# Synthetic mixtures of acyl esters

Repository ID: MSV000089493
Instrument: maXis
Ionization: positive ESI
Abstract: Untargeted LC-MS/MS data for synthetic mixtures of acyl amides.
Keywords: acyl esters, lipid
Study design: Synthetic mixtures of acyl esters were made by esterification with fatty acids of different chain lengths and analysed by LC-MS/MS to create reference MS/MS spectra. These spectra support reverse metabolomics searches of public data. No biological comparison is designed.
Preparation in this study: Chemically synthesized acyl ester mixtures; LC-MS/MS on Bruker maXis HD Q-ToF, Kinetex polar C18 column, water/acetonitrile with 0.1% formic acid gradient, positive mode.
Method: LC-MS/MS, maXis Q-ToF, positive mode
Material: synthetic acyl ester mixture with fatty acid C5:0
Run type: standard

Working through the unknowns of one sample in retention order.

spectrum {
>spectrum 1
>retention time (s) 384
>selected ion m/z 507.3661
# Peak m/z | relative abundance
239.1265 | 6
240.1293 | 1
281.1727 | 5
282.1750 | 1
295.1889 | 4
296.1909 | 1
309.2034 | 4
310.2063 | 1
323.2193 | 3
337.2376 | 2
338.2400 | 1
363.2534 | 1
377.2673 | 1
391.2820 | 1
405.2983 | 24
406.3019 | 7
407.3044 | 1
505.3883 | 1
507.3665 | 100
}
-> Ion C28H52NaO6+, likely [M+Na]+ of C28H52O6; structure open. Class: Fatty Acyls. This scan alone may not settle the call. Confidence 0.89.
Peaks:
m/z 239.1265 C13H19O4+
m/z 281.1727 C14H26NaO4+
m/z 295.1889 C17H27O4+
m/z 309.2034 C16H30NaO4+
m/z 323.2193 C17H32NaO4+
m/z 337.2376 C20H33O4+
m/z 507.3665 C28H52NaO6+ precursor

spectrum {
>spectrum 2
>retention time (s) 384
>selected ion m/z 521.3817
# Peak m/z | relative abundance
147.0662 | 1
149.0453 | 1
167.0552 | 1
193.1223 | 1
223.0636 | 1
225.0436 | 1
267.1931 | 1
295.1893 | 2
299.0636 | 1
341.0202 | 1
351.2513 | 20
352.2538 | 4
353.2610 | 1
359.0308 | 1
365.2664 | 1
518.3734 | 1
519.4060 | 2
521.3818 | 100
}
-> Best ion formula, uncertain: C29H54NaO6+. This ion alone may not settle the call. Confidence 0.59.
Peaks:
m/z 167.0552 C5H11O6+
m/z 267.1931 C14H28NaO3+
m/z 295.1893 C17H27O4+
m/z 521.3818 C29H54NaO6+ precursor

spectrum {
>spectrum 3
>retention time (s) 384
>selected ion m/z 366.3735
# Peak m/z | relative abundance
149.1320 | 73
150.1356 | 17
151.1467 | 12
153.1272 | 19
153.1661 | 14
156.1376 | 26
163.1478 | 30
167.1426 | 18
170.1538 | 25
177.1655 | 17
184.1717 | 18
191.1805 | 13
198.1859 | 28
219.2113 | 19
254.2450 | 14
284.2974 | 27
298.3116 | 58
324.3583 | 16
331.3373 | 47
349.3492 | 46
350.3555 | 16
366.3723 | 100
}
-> Ion formula C24H48NO+; adduct and structure open. This scan alone may not settle the call.
